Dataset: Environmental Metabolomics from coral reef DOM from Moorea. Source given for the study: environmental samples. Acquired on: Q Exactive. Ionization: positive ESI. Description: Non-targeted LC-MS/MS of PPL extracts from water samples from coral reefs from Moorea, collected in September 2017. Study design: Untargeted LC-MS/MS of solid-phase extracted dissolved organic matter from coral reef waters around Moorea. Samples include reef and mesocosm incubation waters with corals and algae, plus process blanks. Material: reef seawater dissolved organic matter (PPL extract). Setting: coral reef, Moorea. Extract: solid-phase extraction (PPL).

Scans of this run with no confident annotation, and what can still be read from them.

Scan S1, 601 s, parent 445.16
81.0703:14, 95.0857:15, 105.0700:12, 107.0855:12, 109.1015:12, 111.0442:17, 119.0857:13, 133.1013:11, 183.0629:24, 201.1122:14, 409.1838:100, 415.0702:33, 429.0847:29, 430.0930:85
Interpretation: Fragments with one fitting formula: 133.1013 C10H13+, 119.0857 C9H11+, 111.0442 C6H7O2+, 109.1015 C8H13+, 107.0855 C8H11+, 105.0700 C8H9+, 95.0857 C7H11+, 81.0703 C6H9+. No confident formula. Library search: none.

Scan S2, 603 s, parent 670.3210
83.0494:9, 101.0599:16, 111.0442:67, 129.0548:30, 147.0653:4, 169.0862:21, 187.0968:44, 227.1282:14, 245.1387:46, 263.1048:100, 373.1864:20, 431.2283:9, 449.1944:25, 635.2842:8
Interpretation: Fragments with one fitting formula: 169.0862 C9H13O3+, 129.0548 C6H9O3+, 111.0442 C6H7O2+, 101.0599 C5H9O2+, 83.0494 C5H7O+. No confident formula. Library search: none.

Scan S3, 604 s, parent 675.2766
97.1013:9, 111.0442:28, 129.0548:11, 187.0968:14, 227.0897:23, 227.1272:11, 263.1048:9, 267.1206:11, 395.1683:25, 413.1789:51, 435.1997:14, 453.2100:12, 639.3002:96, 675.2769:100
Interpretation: Fragments with one fitting formula: 129.0548 C6H9O3+, 111.0442 C6H7O2+, 97.1013 C7H13+. No confident formula. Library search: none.

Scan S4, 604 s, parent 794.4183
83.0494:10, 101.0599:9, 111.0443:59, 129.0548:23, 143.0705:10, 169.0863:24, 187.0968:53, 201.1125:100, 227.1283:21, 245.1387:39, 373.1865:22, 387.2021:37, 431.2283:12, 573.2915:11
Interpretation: Fragments with one fitting formula: 169.0863 C9H13O3+, 143.0705 C7H11O3+, 129.0548 C6H9O3+, 111.0443 C6H7O2+, 101.0599 C5H9O2+, 83.0494 C5H7O+. No confident formula. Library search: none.

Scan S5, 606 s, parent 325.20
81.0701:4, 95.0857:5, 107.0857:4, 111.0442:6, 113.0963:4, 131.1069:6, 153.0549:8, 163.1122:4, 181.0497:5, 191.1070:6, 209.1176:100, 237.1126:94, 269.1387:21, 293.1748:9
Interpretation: Fragments with one fitting formula: 153.0549 C8H9O3+, 131.1069 C7H15O2+, 111.0442 C6H7O2+, 95.0857 C7H11+. No confident formula. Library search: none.

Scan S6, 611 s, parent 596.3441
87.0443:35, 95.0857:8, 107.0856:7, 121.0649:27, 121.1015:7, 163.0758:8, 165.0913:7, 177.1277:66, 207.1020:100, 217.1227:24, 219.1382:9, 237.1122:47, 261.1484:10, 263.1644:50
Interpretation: Fragments with one fitting formula: 165.0913 C10H13O2+, 121.1015 C9H13+, 121.0649 C8H9O+, 107.0856 C8H11+, 95.0857 C7H11+, 87.0443 C4H7O2+. No confident formula. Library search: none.

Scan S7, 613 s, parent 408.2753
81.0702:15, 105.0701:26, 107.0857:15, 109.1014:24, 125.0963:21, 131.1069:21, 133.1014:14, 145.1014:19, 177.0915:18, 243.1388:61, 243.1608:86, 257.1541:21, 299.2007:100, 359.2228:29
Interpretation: Fragments with one fitting formula: 145.1014 C11H13+, 133.1014 C10H13+, 131.1069 C7H15O2+, 125.0963 C8H13O+, 109.1014 C8H13+, 107.0857 C8H11+, 105.0701 C8H9+, 81.0702 C6H9+. No confident formula. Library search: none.

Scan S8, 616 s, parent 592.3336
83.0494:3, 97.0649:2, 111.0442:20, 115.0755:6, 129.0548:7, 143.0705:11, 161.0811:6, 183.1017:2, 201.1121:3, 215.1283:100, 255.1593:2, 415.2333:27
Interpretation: Fragments with one fitting formula: 161.0811 C7H13O4+, 143.0705 C7H11O3+, 129.0548 C6H9O3+, 115.0755 C6H11O2+, 111.0442 C6H7O2+. No confident formula. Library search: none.

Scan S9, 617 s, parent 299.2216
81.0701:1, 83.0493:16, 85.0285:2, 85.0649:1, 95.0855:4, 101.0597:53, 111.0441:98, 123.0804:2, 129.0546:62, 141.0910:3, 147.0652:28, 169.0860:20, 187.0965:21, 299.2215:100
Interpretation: Fragments with one fitting formula: 147.0652 C6H11O4+, 129.0546 C6H9O3+, 111.0441 C6H7O2+, 101.0597 C5H9O2+, 83.0493 C5H7O+. No confident formula. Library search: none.

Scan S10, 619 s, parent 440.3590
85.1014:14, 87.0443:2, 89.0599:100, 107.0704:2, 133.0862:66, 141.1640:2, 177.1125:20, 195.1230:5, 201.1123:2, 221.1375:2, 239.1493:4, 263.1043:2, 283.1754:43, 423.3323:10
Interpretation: Fragments with one fitting formula: 133.0862 C6H13O3+, 89.0599 C4H9O2+, 85.1014 C6H13+. Commonly read as 133.0862 (polyethylene glycol unit), 89.0599 (polyethylene glycol unit), though other structures fit. No confident formula. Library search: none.

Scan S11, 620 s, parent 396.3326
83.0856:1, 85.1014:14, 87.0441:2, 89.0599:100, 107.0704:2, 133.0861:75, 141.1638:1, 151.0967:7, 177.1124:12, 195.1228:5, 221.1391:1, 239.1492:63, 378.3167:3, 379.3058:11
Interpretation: Fragments with one fitting formula: 151.0967 C6H15O4+, 133.0861 C6H13O3+, 89.0599 C4H9O2+, 85.1014 C6H13+. Commonly read as 133.0861 (polyethylene glycol unit), 89.0599 (polyethylene glycol unit), though other structures fit. No confident formula. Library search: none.

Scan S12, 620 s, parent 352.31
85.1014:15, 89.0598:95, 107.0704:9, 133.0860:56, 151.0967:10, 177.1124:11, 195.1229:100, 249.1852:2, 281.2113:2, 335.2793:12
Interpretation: Fragments with one fitting formula: 151.0967 C6H15O4+, 133.0860 C6H13O3+, 107.0704 C4H11O3+, 89.0598 C4H9O2+, 85.1014 C6H13+. Commonly read as 133.0860 (polyethylene glycol unit), 89.0598 (polyethylene glycol unit), though other structures fit. No confident formula. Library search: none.

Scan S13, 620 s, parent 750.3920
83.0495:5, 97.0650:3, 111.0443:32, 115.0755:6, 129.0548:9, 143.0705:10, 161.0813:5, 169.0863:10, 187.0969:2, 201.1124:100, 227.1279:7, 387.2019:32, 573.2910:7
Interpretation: Fragments with one fitting formula: 169.0863 C9H13O3+, 161.0813 C7H13O4+, 143.0705 C7H11O3+, 129.0548 C6H9O3+, 115.0755 C6H11O2+, 111.0443 C6H7O2+, 83.0495 C5H7O+. No confident formula. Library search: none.

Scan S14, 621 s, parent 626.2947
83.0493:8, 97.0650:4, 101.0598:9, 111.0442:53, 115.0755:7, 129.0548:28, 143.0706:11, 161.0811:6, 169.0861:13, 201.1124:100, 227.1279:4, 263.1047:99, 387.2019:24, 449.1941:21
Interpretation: Fragments with one fitting formula: 161.0811 C7H13O4+, 143.0706 C7H11O3+, 129.0548 C6H9O3+, 115.0755 C6H11O2+, 111.0442 C6H7O2+, 101.0598 C5H9O2+, 83.0493 C5H7O+. No confident formula. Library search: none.

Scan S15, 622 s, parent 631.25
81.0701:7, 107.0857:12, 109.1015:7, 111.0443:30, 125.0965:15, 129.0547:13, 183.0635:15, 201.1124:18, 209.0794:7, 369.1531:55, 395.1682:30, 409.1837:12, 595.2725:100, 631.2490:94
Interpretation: Fragments with one fitting formula: 129.0547 C6H9O3+, 125.0965 C8H13O+, 111.0443 C6H7O2+, 109.1015 C8H13+, 107.0857 C8H11+, 81.0701 C6H9+. No confident formula. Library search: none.

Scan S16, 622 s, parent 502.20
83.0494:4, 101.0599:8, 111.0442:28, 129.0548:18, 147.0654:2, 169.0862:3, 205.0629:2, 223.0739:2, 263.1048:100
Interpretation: Fragments with one fitting formula: 129.0548 C6H9O3+, 111.0442 C6H7O2+, 101.0599 C5H9O2+. No confident formula. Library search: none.

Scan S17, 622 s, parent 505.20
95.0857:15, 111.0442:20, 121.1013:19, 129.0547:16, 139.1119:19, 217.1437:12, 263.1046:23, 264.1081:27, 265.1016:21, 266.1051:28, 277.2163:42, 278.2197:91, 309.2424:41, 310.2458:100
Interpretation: Fragments with one fitting formula: 139.1119 C9H15O+, 129.0547 C6H9O3+, 121.1013 C9H13+, 111.0442 C6H7O2+, 95.0857 C7H11+. No confident formula. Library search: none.

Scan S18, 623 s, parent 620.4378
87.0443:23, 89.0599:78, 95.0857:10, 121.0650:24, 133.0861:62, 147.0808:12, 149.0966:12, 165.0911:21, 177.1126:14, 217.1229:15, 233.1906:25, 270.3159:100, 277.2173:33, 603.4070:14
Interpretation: Fragments with one fitting formula: 149.0966 C10H13O+, 133.0861 C6H13O3+, 121.0650 C8H9O+, 95.0857 C7H11+, 89.0599 C4H9O2+, 87.0443 C4H7O2+. Commonly read as 133.0861 (polyethylene glycol unit), 89.0599 (polyethylene glycol unit), though other structures fit. No confident formula. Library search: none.

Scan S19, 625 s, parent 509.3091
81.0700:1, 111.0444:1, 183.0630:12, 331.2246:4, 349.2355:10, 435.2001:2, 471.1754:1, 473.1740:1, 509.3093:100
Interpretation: No confident formula. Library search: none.

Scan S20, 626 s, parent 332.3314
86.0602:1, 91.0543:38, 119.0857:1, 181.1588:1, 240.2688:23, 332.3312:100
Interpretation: Fragments with one fitting formula: 91.0543 C7H7+. Commonly read as 91.0543 (benzyl or tropylium), though other structures fit. No confident formula. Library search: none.

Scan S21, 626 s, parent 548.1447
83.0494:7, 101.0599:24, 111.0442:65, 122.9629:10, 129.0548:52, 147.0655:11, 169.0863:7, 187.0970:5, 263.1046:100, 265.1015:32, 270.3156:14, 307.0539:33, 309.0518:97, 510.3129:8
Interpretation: Fragments with one fitting formula: 169.0863 C9H13O3+, 147.0655 C6H11O4+, 129.0548 C6H9O3+, 111.0442 C6H7O2+, 101.0599 C5H9O2+, 83.0494 C5H7O+. No confident formula. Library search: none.

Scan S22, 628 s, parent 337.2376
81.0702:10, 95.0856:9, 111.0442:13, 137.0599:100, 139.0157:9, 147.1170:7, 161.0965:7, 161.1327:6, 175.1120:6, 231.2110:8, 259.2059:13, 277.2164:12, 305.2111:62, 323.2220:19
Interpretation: Fragments with one fitting formula: 161.1327 C12H17+, 147.1170 C11H15+, 137.0599 C8H9O2+, 111.0442 C6H7O2+, 95.0856 C7H11+, 81.0702 C6H9+. No confident formula. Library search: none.

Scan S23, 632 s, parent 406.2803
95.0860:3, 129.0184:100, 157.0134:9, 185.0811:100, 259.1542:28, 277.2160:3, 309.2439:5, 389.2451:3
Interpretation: Fragments with one fitting formula: 157.0134 C6H5O5+, 129.0184 C5H5O4+. No confident formula. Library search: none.

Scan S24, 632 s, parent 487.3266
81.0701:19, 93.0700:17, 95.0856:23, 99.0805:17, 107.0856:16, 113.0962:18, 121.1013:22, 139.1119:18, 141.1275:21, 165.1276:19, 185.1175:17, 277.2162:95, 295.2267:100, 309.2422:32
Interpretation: Fragments with one fitting formula: 165.1276 C11H17O+, 141.1275 C9H17O+, 139.1119 C9H15O+, 121.1013 C9H13+, 113.0962 C7H13O+, 107.0856 C8H11+, 99.0805 C6H11O+, 95.0856 C7H11+, 93.0700 C7H9+, 81.0701 C6H9+. No confident formula. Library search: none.

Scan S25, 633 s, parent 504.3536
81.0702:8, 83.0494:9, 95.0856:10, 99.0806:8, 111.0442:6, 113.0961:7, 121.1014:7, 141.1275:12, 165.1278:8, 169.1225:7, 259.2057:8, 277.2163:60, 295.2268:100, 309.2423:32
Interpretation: Fragments with one fitting formula: 169.1225 C10H17O2+, 165.1278 C11H17O+, 141.1275 C9H17O+, 121.1014 C9H13+, 113.0961 C7H13O+, 111.0442 C6H7O2+, 99.0806 C6H11O+, 95.0856 C7H11+, 83.0494 C5H7O+, 81.0702 C6H9+. No confident formula. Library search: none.

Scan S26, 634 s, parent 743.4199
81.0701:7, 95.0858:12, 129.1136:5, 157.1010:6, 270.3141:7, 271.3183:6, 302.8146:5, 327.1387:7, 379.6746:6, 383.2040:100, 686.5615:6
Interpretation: Fragments with one fitting formula: 157.1010 C12H13+, 129.1136 C5H13N4+, 95.0858 C7H11+, 81.0701 C6H9+. No confident formula. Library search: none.

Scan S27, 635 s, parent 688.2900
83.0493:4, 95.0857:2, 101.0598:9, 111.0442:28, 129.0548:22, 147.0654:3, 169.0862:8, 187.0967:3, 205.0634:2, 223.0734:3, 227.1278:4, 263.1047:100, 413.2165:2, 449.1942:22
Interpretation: Fragments with one fitting formula: 169.0862 C9H13O3+, 129.0548 C6H9O3+, 111.0442 C6H7O2+, 101.0598 C5H9O2+. No confident formula. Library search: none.

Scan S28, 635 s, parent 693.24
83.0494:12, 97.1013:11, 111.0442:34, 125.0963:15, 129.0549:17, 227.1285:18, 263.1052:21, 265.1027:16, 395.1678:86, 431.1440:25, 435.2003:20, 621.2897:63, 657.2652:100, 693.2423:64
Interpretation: Fragments with one fitting formula: 129.0549 C6H9O3+, 125.0963 C8H13O+, 111.0442 C6H7O2+, 97.1013 C7H13+, 83.0494 C5H7O+. No confident formula. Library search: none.

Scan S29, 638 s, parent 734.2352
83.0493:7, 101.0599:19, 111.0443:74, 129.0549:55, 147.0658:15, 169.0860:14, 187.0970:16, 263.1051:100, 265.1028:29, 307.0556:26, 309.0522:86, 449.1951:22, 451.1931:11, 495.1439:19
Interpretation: Fragments with one fitting formula: 147.0658 C6H11O4+, 129.0549 C6H9O3+, 111.0443 C6H7O2+, 101.0599 C5H9O2+, 83.0493 C5H7O+. No confident formula. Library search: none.
